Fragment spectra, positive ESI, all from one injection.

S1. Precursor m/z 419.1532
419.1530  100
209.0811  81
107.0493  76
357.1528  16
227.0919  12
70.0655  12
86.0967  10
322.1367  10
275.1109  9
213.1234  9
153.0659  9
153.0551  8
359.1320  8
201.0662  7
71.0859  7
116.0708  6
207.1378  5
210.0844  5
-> Ranked ion formulas (unconfirmed): C14H23N6O9+ (93% of fragment height). Fragments with one fitting formula: 153.0659 C7H9N2O2+, 153.0551 C8H9O3+, 116.0708 C5H10NO2+, 107.0493 C7H7O+, 86.0967 C5H12N+, 71.0859 C5H11+, 70.0655 C4H8N+. Observed at 1.8 min.

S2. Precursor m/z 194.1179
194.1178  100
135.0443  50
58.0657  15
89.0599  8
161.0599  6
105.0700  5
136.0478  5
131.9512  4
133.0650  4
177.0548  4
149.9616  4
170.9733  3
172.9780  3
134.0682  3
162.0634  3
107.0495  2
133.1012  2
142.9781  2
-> Tentative composition C11H16NO2+. Estimated probability 0.66. Observed at 1.7 min.
Assigned peaks: 58.0657 C3H8N+ loss of C8H8O2; 105.0700 C8H9+ loss of C3H7NO2; 107.0495 C7H7O+ loss of C4H9NO; 133.0650 C9H9O+ loss of C2H7NO; 133.1012 C10H13+ loss of CH3NO2; 135.0443 C8H7O2+ loss of C3H9N; 194.1178 C11H16NO2+ precursor
Structure candidates for C11H16NO2 [M]+, most likely first: (3-carboxyphenyl)methyl-trimethylazanium, C[N+](C)(C)Cc1cccc(C(=O)O)c1, p=36%; (4-carboxyphenyl)methyl-trimethylazanium, C[N+](C)(C)Cc1ccc(C(=O)O)cc1, p=5%; other, p=59%

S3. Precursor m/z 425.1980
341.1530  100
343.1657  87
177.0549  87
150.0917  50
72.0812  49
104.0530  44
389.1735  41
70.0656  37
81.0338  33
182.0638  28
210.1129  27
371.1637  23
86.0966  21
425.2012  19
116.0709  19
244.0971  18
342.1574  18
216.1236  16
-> Fragments with one fitting formula: 150.0917 C9H12NO+, 116.0709 C5H10NO2+, 86.0966 C5H12N+, 81.0338 C5H5O+, 72.0812 C4H10N+, 70.0656 C4H8N+. Observed at 2.0 min.

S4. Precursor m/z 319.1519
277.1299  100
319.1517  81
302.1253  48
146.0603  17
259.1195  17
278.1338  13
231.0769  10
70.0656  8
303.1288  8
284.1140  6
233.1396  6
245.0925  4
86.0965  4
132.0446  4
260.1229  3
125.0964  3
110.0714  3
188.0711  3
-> Tentative composition C14H19N6O3+. A better scan would help confirm this. Estimated probability 0.75. Observed at 1.9 min.
Assigned peaks: 70.0656 C4H8N+; 146.0603 C9H8NO+ loss of C5H11N5O2; 231.0769 C12H11N2O3+ loss of C2H8N4; 233.1396 C12H17N4O+ loss of C2H2N2O2; 259.1195 C13H15N4O2+ loss of CH4N2O; 277.1299 C13H17N4O3+ loss of CH2N2; 284.1140 C14H14N5O2+ loss of H2O + NH3; 302.1253 C14H16N5O3+ loss of NH3; 319.1517 C14H19N6O3+ precursor

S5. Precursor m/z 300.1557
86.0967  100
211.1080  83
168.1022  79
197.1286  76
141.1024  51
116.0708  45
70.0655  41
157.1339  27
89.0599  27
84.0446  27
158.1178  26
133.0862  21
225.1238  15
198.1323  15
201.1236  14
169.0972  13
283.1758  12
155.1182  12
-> Tentative composition C13H22N3O5+. Estimated probability 0.57. Observed at 1.9 min.
Assigned peaks: 70.0655 C4H8N+; 84.0446 C4H6NO+; 86.0967 C5H12N+; 89.0599 C4H9O2+; 116.0708 C5H10NO2+ loss of C8H12N2O3; 133.0862 C6H13O3+ loss of C7H9N3O2; 141.1024 C7H13N2O+ loss of C6H9NO4; 155.1182 C8H15N2O+ loss of C5H7NO4; 157.1339 C8H17N2O+ loss of C5H5NO4; 158.1178 C8H16NO2+ loss of C5H6N2O3; 168.1022 C9H14NO2+ loss of C4H8N2O3; 169.0972 C8H13N2O2+ loss of C5H9NO3; 197.1286 C10H17N2O2+ loss of C3H5NO3; 201.1236 C9H17N2O3+ loss of C4H5NO2; 211.1080 C10H15N2O3+ loss of C3H7NO2; 225.1238 C11H17N2O3+ loss of C2H5NO2

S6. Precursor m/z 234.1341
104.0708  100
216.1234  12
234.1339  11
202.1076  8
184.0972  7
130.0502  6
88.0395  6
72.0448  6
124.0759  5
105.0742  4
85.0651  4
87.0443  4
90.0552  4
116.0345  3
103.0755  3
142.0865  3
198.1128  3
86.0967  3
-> [M+H]+ of C10H19NO5; best candidate, uncertain: Methyl pantothenate, COC(=O)CCNC(=O)C(O)C(C)(C)CO. Class: Carboxylic acids and derivatives. Estimated probability 0.65. Observed at 1.8 min.
Assigned peaks: 72.0448 C3H6NO+ loss of C7H14O4; 85.0651 C5H9O+ loss of C5H11NO4; 87.0443 C4H7O2+ loss of C6H13NO3; 88.0395 C3H6NO2+ loss of C7H14O3; 104.0708 C4H10NO2+ loss of C6H10O3; 124.0759 C7H10NO+ loss of C3H10O4; 130.0502 C5H8NO3+ loss of C5H12O2; 184.0972 C9H14NO3+ loss of CH6O2; 202.1076 C9H16NO4+ loss of CH4O; 216.1234 C10H18NO4+ loss of H2O; 234.1339 C10H20NO5+ precursor
Structure candidates for C10H19NO5 [M+H]+, most likely first: Methyl pantothenate, COC(=O)CCNC(=O)C(O)C(C)(C)CO, p=65%; other, p=35%

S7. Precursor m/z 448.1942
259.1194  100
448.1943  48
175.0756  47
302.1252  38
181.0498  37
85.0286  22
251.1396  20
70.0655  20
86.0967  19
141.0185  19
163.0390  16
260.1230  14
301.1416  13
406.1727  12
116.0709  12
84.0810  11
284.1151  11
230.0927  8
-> Tentative composition C19H26N7O6+. Estimated probability 0.50. Observed at 1.9 min.
Assigned peaks: 70.0655 C4H8N+; 84.0810 C5H10N+; 85.0286 C4H5O2+; 86.0967 C5H12N+; 116.0709 C5H10NO2+; 141.0185 C6H5O4+; 163.0390 C9H7O3+; 175.0756 C11H11O2+; 181.0498 C9H9O4+; 230.0927 C12H12N3O2+; 251.1396 C13H19N2O3+ loss of C6H7N5O3; 259.1194 C13H15N4O2+ loss of C6H11N3O4; 284.1151 C14H14N5O2+ loss of C5H12N2O4; 301.1416 C14H17N6O2+ loss of C5H9NO4; 302.1252 C14H16N5O3+ loss of C5H10N2O3; 406.1727 C18H24N5O6+ loss of CH2N2; 448.1943 C19H26N7O6+ precursor

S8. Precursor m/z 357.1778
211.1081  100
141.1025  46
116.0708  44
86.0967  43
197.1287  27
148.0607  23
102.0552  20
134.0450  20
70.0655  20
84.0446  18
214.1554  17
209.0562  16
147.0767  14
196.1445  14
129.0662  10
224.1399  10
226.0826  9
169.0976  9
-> Ranked ion formulas (unconfirmed): C15H25N4O6+ (100% of fragment height). Fragments with one fitting formula: 169.0976 C8H13N2O2+, 148.0607 C5H10NO4+, 147.0767 C5H11N2O3+, 141.1025 C7H13N2O+, 129.0662 C5H9N2O2+, 116.0708 C5H10NO2+, 102.0552 C4H8NO2+, 86.0967 C5H12N+, 84.0446 C4H6NO+, 70.0655 C4H8N+. Observed at 1.8 min.

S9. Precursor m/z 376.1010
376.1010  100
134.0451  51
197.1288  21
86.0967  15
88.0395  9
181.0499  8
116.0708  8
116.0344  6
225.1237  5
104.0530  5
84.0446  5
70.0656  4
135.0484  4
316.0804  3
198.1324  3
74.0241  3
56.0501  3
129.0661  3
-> Tentative composition C16H19NNaO8+. Another ion of the same compound would help confirm this. Estimated probability 0.75. Observed at 1.8 min.
Assigned peaks: 56.0501 C3H6N+; 70.0656 C4H8N+; 74.0241 C2H4NO2+; 84.0446 C4H6NO+; 86.0967 C5H12N+; 88.0395 C3H6NO2+; 116.0344 C4H6NO3+; 116.0708 C5H10NO2+; 134.0451 C4H8NO4+; 181.0499 C9H9O4+ loss of C7H10NNaO4; 316.0804 C14H15NNaO6+ loss of C2H4O2; 376.1010 C16H19NNaO8+ precursor

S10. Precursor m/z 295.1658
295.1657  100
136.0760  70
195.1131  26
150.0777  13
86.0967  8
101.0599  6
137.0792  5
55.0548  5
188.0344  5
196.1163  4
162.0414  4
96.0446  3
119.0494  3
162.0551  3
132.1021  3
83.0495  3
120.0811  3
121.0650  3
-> Likely H-Tyr-Leu-OH, CC(C)CC(NC(=O)C(N)Cc1ccc(O)cc1)C(=O)O or a close isomer (C15H22N2O4, [M+H]+). Estimated probability 0.83. Observed at 2.0 min.
Assigned peaks: 55.0548 C4H7+; 86.0967 C5H12N+; 96.0446 C5H6NO+ loss of C10H17NO3; 101.0599 C5H9O2+ loss of C10H14N2O2; 119.0494 C8H7O+ loss of C7H16N2O3; 132.1021 C6H14NO2+ loss of C9H9NO2; 136.0760 C8H10NO+ loss of C7H13NO3; 162.0551 C9H8NO2+ loss of C6H15NO2; 195.1131 C10H15N2O2+ loss of C5H8O2; 295.1657 C15H23N2O4+ precursor
Structure candidates for C15H22N2O4 [M+H]+, most likely first: H-Tyr-Ile-OH, CCC(C)C(NC(=O)C(N)Cc1ccc(O)cc1)C(=O)O, p=15%; H-Tyr-Leu-OH, CC(C)CC(NC(=O)C(N)Cc1ccc(O)cc1)C(=O)O, p=9%; other, p=76%

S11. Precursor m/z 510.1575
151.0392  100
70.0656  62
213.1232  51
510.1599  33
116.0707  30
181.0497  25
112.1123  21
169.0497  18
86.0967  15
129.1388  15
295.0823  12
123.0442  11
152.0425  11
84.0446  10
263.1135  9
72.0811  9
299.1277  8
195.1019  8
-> Ranked ion formulas (unconfirmed): C18H28N3O14+ (96% of fragment height). Fragments with one fitting formula: 169.0497 C8H9O4+, 129.1388 C7H17N2+, 123.0442 C7H7O2+, 116.0707 C5H10NO2+, 112.1123 C7H14N+, 86.0967 C5H12N+, 84.0446 C4H6NO+, 72.0811 C4H10N+, 70.0656 C4H8N+. Observed at 2.0 min.

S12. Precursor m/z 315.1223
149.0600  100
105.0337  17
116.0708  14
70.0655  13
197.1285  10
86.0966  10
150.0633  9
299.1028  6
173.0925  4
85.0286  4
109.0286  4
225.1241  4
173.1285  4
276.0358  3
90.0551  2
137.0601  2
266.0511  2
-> Fragments with one fitting formula: 116.0708 C5H10NO2+, 86.0966 C5H12N+, 70.0655 C4H8N+. Observed at 1.9 min.

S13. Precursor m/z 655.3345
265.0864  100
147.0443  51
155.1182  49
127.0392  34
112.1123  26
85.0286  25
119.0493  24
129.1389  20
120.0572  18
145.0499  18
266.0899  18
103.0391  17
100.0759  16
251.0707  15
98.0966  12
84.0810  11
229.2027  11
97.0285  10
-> Tentative composition C34H47N4O9+. A better scan would help confirm this. Estimated probability 0.88. Observed at 1.9 min.
Assigned peaks: 84.0810 C5H10N+; 85.0286 C4H5O2+; 97.0285 C5H5O2+; 98.0966 C6H12N+; 100.0759 C5H10NO+; 103.0391 C4H7O3+; 112.1123 C7H14N+; 119.0493 C8H7O+; 120.0572 C8H8O+•; 127.0392 C6H7O3+; 129.1389 C7H17N2+; 145.0499 C6H9O4+; 147.0443 C9H7O2+; 155.1182 C8H15N2O+; 229.2027 C11H25N4O+; 251.0707 C16H11O3+; 265.0864 C17H13O3+

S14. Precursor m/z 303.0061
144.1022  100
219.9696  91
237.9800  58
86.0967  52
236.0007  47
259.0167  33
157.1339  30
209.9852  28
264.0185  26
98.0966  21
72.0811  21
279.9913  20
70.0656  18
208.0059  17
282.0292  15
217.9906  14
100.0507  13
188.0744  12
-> Losses from the precursor: CO2 to 259.0167. Fragments with one fitting formula: 100.0507 C3H6N3O+, 98.0966 C6H12N+, 86.0967 C5H12N+, 72.0811 C4H10N+, 70.0656 C4H8N+. Observed at 1.9 min.

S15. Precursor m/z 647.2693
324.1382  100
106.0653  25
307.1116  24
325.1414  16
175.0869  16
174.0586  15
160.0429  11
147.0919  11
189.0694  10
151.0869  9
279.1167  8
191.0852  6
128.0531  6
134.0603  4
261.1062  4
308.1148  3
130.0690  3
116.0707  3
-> Tentative composition C30H43N6O6S2+. Estimated probability 0.86. Observed at 1.9 min.
Assigned peaks: 106.0653 C7H8N+; 128.0531 C6H10NS+; 134.0603 C8H8NO+; 147.0919 C9H11N2+; 151.0869 C8H11N2O+; 160.0429 C6H10NO2S+; 174.0586 C7H12NO2S+; 175.0869 C10H11N2O+

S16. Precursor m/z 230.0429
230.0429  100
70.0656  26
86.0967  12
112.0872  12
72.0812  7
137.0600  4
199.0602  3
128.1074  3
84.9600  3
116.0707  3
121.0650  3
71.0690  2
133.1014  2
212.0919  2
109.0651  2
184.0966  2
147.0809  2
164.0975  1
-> The ion is C10H9NNaO4+. Another ion of the same compound would help confirm this. Observed at 1.8 min.

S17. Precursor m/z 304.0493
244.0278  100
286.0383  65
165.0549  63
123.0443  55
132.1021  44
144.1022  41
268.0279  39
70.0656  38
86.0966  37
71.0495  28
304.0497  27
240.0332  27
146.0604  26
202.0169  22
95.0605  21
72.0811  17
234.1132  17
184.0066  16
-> Tentative composition C11H14NO7S+. Estimated probability 0.55. Observed at 2.0 min.
Assigned peaks: 70.0656 C4H8N+; 71.0495 C4H7O+; 72.0811 C4H10N+; 123.0443 C7H7O2+ loss of C4H7NO5S; 146.0604 C9H8NO+ loss of C2H6O6S; 165.0549 C9H9O3+ loss of C2H5NO4S; 184.0066 C7H6NO3S+ loss of C4H8O4; 202.0169 C7H8NO4S+ loss of C4H6O3; 240.0332 C10H10NO4S+ loss of CH2O2 + H2O; 244.0278 C9H10NO5S+ loss of C2H4O2; 268.0279 C11H10NO5S+ loss of 2 H2O; 286.0383 C11H12NO6S+ loss of H2O; 304.0497 C11H14NO7S+ precursor

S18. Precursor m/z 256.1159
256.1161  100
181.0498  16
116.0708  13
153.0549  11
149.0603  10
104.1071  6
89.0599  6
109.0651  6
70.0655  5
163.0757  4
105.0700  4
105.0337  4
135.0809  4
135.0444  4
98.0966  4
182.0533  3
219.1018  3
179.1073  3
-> The ion is C10H19NNaO5+. Another ion of the same compound would help confirm this. Estimated probability 0.93. Observed at 1.8 min.
Assigned peaks: 70.0655 C4H8N+ loss of C6H11NaO5; 89.0599 C4H9O2+ loss of C6H10NNaO3; 98.0966 C6H12N+ loss of C4H7NaO5; 104.1071 C5H14NO+ loss of C5H5NaO4; 105.0337 C7H5O+ loss of C3H14NNaO4; 105.0700 C8H9+ loss of C2H10NNaO5; 109.0651 C7H9O+ loss of C3H10NNaO4; 116.0708 C5H10NO2+ loss of C5H9NaO3; 135.0444 C8H7O2+ loss of C2H12NNaO3; 135.0809 C9H11O+ loss of CH8NNaO4; 149.0603 C9H9O2+ loss of CH10NNaO3; 153.0549 C8H9O3+ loss of C2H10NNaO2; 163.0757 C10H11O2+ loss of H8NNaO3; 256.1161 C10H19NNaO5+ precursor

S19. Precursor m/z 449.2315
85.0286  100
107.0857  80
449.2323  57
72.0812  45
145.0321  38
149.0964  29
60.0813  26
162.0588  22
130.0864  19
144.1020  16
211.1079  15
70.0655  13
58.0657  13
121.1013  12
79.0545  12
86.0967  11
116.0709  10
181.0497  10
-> Ranked ion formulas (unconfirmed): C20H37N2O7S+ (100% of fragment height). Fragments with one fitting formula: 149.0964 C10H13O+, 144.1020 C7H14NO2+, 130.0864 C6H12NO2+, 121.1013 C9H13+, 116.0709 C5H10NO2+, 107.0857 C8H11+, 86.0967 C5H12N+, 85.0286 C4H5O2+, 79.0545 C6H7+, 72.0812 C4H10N+, 70.0655 C4H8N+, 60.0813 C3H10N+, 58.0657 C3H8N+. Observed at 1.9 min.

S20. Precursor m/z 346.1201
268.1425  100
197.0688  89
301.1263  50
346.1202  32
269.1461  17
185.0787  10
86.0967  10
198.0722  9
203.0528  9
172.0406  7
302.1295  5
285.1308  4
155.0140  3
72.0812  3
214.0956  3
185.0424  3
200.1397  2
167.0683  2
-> [M+Na]+ of C15H21N3O3S; best candidate, uncertain: CC1(C)SC(CNC(=O)C(N)c2ccccc2)NC1C(=O)O. Another ion of the same compound would help confirm this. Estimated probability 0.66. Observed at 1.9 min.
Assigned peaks: 86.0967 C5H12N+; 197.0688 C10H10N2NaO+ loss of C5H11NO2S; 203.0528 C12H11OS+ loss of C3H10N3NaO2; 268.1425 C14H19N3NaO+ loss of CH2O2S; 346.1202 C15H21N3NaO3S+ precursor

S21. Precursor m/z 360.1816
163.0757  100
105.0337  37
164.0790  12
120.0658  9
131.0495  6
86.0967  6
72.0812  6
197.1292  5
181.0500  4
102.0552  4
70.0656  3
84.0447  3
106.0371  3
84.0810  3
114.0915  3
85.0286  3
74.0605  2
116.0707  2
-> [M+NH4]+ of C20H22O5; best candidate, uncertain: Di(propylene glycol) dibenzoate, CC(COCC(C)OC(=O)c1ccccc1)OC(=O)c1ccccc1. Class: Benzene and substituted derivatives. Estimated probability 0.60. Observed at 1.8 min.
Assigned peaks: 105.0337 C7H5O+; 131.0495 C9H7O+; 163.0757 C10H11O2+ loss of C10H15NO3
Structure candidates for C20H22O5 [M+NH4]+, most likely first: Di(propylene glycol) dibenzoate, CC(COCC(C)OC(=O)c1ccccc1)OC(=O)c1ccccc1, p=60%; 2-(2-benzoyloxypropoxy)propyl benzoate, CC(COC(=O)c1ccccc1)OCC(C)OC(=O)c1ccccc1, p=14%; 2-(1-benzoyloxypropan-2-yloxy)propyl benzoate, CC(COC(=O)c1ccccc1)OC(C)COC(=O)c1ccccc1, p=6%; 3-(3-benzoyloxypropoxy)propyl benzoate, O=C(OCCCOCCCOC(=O)c1ccccc1)c1ccccc1, p=4%; other, p=16%

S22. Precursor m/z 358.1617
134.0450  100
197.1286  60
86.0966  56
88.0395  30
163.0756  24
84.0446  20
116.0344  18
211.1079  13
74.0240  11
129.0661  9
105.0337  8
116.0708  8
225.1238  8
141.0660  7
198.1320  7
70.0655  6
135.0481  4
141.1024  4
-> Ion C15H24N3O7+, likely [M+H]+ of C15H23N3O7; structure open. Estimated probability 0.77. Observed at 1.8 min.
Assigned peaks: 70.0655 C4H8N+; 74.0240 C2H4NO2+; 84.0446 C4H6NO+; 86.0966 C5H12N+; 88.0395 C3H6NO2+; 105.0337 C7H5O+; 116.0344 C4H6NO3+; 116.0708 C5H10NO2+; 129.0661 C5H9N2O2+; 134.0450 C4H8NO4+; 141.0660 C6H9N2O2+; 141.1024 C7H13N2O+; 163.0756 C10H11O2+ loss of C5H13N3O5; 197.1286 C10H17N2O2+ loss of C5H7NO5; 211.1079 C10H15N2O3+ loss of C5H9NO4; 225.1238 C11H17N2O3+ loss of C4H7NO4

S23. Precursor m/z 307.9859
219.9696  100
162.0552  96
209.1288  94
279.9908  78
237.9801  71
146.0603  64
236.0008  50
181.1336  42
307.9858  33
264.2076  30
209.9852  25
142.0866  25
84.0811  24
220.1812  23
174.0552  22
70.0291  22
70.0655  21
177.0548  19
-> Likely metal adduct ion. Estimated probability 0.52. Observed at 1.9 min.

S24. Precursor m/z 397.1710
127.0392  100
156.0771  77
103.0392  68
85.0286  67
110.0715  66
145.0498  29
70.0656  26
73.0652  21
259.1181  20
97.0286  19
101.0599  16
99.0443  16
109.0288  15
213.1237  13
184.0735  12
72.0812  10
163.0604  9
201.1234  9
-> Losses from the precursor: C12H20O10 to 73.0652. Fragments with one fitting formula: 163.0604 C6H11O5+, 156.0771 C6H10N3O2+, 145.0498 C6H9O4+, 127.0392 C6H7O3+, 110.0715 C5H8N3+, 109.0288 C6H5O2+, 103.0392 C4H7O3+, 101.0599 C5H9O2+, 99.0443 C5H7O2+, 97.0286 C5H5O2+, 85.0286 C4H5O2+, 73.0652 C4H9O+, 72.0812 C4H10N+, 70.0656 C4H8N+. Observed at 2.0 min.

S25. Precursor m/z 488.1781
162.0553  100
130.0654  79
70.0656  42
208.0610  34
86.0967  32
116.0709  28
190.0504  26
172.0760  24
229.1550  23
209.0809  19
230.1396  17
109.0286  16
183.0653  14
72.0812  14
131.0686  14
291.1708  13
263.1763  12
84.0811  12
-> Fragments with one fitting formula: 130.0654 C9H8N+, 116.0709 C5H10NO2+, 109.0286 C6H5O2+, 86.0967 C5H12N+, 84.0811 C5H10N+, 72.0812 C4H10N+, 70.0656 C4H8N+. Observed at 2.0 min.

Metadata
Source: Mus musculus
MS platform: Q Exactive
Sample: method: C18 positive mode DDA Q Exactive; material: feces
Title: Maternal Infant Mouse Antibiotics
